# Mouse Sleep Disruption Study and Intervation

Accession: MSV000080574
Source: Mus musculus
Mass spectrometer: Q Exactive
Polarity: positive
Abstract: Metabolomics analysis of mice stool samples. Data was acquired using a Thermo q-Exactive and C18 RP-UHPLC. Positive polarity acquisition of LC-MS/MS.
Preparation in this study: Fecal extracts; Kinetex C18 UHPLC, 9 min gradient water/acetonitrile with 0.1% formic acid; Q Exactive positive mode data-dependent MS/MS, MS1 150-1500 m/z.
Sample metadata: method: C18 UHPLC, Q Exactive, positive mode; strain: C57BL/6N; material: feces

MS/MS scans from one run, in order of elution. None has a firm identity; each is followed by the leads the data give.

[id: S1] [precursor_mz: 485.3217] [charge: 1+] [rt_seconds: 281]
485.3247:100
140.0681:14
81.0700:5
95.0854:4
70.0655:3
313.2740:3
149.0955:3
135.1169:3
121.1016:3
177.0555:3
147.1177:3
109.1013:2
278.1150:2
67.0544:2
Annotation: Fragments with one fitting formula: 147.1177 C11H15+, 135.1169 C10H15+, 121.1016 C9H13+, 109.1013 C8H13+, 95.0854 C7H11+, 81.0700 C6H9+, 70.0655 C4H8N+, 67.0544 C5H7+. Possible markers: 70.0655 (proline immonium).

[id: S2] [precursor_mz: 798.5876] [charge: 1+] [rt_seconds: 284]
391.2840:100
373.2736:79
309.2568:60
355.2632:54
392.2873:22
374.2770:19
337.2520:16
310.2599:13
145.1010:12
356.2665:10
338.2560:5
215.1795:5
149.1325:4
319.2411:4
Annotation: [2M+NH4]+ of C24H38O4; probably 12-Ketolithocholic acid, CC(CCC(=O)O)C1CCC2C3CCC4CC(O)CCC4(C)C3CC(=O)C12C or a near isomer. Class: Steroids and steroid derivatives. This ion alone may not settle the call.
Peak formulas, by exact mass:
- 391.2840 C24H39O4+
- 373.2736 C24H37O3+
- 355.2632 C24H35O2+
- 337.2520 C24H33O+
- 319.2411 C24H31+
- 309.2568 C23H33+
- 215.1795 C16H23+
- 149.1325 C11H17+
- 145.1010 C11H13+

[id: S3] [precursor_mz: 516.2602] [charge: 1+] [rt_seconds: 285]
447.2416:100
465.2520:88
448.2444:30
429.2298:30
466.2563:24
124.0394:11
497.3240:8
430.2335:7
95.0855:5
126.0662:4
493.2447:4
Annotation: Tentative formulas, best first: C28H38NO8+, score 0.46.

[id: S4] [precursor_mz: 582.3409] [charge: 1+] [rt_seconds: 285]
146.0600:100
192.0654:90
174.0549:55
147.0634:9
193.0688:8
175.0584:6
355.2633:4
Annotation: Tentative composition C34H48NO7+.
Peak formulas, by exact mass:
- 355.2633 C24H35O2+
- 192.0654 C10H10NO3+
- 174.0549 C10H8NO2+
- 146.0600 C9H8NO+

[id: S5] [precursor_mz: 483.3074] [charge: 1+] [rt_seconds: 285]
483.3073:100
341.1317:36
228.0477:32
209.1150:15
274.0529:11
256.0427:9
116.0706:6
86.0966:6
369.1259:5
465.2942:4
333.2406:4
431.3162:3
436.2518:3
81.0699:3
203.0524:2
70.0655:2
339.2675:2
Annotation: Fragments with one fitting formula: 116.0706 C5H10NO2+, 86.0966 C5H12N+, 81.0699 C6H9+, 70.0655 C4H8N+. Possible markers: 86.0966 (leucine or isoleucine immonium).

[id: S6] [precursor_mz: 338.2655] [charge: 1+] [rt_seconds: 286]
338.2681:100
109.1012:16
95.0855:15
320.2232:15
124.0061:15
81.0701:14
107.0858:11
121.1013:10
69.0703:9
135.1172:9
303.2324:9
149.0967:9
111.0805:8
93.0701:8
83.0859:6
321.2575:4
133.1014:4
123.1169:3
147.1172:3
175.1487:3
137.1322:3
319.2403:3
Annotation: Tentative composition C20H36NO3+.
Peak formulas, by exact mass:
- 338.2681 precursor
- 303.2324 C20H31O2+ (loss of H2O + NH3)
- 175.1487 C13H19+
- 149.0967 C10H13O+
- 147.1172 C11H15+
- 137.1322 C10H17+
- 135.1172 C10H15+
- 133.1014 C10H13+
- 123.1169 C9H15+
- 121.1013 C9H13+
- 111.0805 C7H11O+
- 109.1012 C8H13+
- 107.0858 C8H11+
- 95.0855 C7H11+
- 93.0701 C7H9+
- 83.0859 C6H11+
- 81.0701 C6H9+
- 69.0703 C5H9+

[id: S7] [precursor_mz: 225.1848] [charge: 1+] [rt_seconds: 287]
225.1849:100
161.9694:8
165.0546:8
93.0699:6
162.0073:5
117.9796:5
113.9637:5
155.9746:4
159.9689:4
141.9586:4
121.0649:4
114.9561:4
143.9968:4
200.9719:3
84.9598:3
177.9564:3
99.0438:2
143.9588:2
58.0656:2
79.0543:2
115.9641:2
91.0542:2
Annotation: Likely formula C14H24O2 ([M+H]+, ion C14H25O2+).

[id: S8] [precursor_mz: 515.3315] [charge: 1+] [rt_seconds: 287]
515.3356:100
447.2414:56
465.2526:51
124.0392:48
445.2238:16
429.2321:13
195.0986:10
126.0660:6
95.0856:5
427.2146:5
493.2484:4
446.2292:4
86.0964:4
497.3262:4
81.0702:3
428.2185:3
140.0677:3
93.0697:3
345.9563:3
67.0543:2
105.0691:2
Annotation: Fragments with one fitting formula: 95.0856 C7H11+, 86.0964 C5H12N+, 81.0702 C6H9+.

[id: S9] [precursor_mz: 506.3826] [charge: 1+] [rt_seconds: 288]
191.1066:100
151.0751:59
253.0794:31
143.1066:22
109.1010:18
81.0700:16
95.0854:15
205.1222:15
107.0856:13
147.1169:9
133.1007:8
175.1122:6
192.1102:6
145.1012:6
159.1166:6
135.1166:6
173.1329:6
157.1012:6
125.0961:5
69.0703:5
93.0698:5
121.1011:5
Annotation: Likely formula C30H48O5 ([M+NH4]+, ion C30H52NO5+).
Peak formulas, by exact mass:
- 205.1222 C13H17O2+
- 191.1066 C12H15O2+
- 175.1122 C12H15O+
- 173.1329 C13H17+
- 159.1166 C12H15+
- 157.1012 C12H13+
- 151.0751 C9H11O2+
- 147.1169 C11H15+
- 145.1012 C11H13+
- 143.1066 C8H15O2+
- 135.1166 C10H15+
- 133.1007 C10H13+
- 125.0961 C8H13O+
- 121.1011 C9H13+
- 109.1010 C8H13+
- 107.0856 C8H11+
- 95.0854 C7H11+
- 93.0698 C7H9+
- 81.0700 C6H9+
- 69.0703 C5H9+

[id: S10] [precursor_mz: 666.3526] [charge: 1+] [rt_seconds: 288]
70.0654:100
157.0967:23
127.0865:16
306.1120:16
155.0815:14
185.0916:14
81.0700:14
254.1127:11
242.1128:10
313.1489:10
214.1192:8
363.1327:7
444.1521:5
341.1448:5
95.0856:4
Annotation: Tentative composition C32H52N5O8S+.
Peak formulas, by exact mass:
- 444.1521 C17H26N5O7S+
- 254.1127 C11H16N3O4+
- 242.1128 C10H16N3O4+
- 214.1192 C9H16N3O3+
- 185.0916 C8H13N2O3+
- 157.0967 C7H13N2O2+
- 155.0815 C7H11N2O2+
- 127.0865 C6H11N2O+
- 95.0856 C7H11+
- 81.0700 C6H9+
- 70.0654 C4H8N+

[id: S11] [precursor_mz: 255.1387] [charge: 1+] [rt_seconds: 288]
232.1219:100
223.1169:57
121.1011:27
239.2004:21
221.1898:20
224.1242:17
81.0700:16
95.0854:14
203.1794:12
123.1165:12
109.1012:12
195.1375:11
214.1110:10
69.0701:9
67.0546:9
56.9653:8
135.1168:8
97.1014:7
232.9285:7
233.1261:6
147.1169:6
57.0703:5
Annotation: Fragments with one fitting formula: 147.1169 C11H15+, 135.1168 C10H15+, 123.1165 C9H15+, 121.1011 C9H13+, 109.1012 C8H13+, 97.1014 C7H13+, 95.0854 C7H11+, 81.0700 C6H9+, 69.0701 C5H9+, 67.0546 C5H7+, 57.0703 C4H9+.

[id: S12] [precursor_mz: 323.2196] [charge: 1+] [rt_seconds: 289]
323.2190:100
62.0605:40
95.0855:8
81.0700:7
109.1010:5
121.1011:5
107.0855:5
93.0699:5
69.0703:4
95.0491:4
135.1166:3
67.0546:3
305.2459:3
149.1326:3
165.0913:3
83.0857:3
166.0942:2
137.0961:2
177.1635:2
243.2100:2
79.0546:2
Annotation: Fragments with one fitting formula: 135.1166 C10H15+, 121.1011 C9H13+, 109.1010 C8H13+, 107.0855 C8H11+, 95.0855 C7H11+, 93.0699 C7H9+, 83.0857 C6H11+, 81.0700 C6H9+, 69.0703 C5H9+, 67.0546 C5H7+, 62.0605 C2H8NO+.

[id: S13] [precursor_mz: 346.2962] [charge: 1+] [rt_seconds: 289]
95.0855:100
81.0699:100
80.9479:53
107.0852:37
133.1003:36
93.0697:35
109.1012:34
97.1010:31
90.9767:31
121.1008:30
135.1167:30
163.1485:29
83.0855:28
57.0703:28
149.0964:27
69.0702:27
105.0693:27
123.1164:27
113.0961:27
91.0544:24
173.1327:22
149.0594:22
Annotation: Tentative composition C19H40NO4+.
Peak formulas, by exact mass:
- 173.1327 C13H17+
- 163.1485 C12H19+
- 149.0964 C10H13O+
- 135.1167 C10H15+
- 133.1003 C10H13+
- 123.1164 C9H15+
- 121.1008 C9H13+
- 113.0961 C7H13O+
- 109.1012 C8H13+
- 107.0852 C8H11+
- 105.0693 C8H9+
- 97.1010 C7H13+
- 95.0855 C7H11+
- 93.0697 C7H9+
- 91.0544 C7H7+
- 83.0855 C6H11+
- 81.0699 C6H9+
- 69.0702 C5H9+
- 57.0703 C4H9+

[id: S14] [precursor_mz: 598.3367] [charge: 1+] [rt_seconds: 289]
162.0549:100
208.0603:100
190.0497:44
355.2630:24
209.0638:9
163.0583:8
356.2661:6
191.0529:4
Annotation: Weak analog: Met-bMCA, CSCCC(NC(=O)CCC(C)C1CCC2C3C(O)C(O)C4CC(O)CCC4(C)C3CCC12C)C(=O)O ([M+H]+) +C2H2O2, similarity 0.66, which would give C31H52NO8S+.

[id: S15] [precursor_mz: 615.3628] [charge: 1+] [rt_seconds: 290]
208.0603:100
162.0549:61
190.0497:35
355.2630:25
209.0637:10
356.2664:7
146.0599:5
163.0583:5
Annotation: Tentative composition C34H51N2O8+. Class: Steroids and steroid derivatives.
Peak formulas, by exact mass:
- 355.2630 C24H35O2+
- 208.0603 C10H10NO4+
- 190.0497 C10H8NO3+
- 162.0549 C9H8NO2+
- 146.0599 C9H8NO+
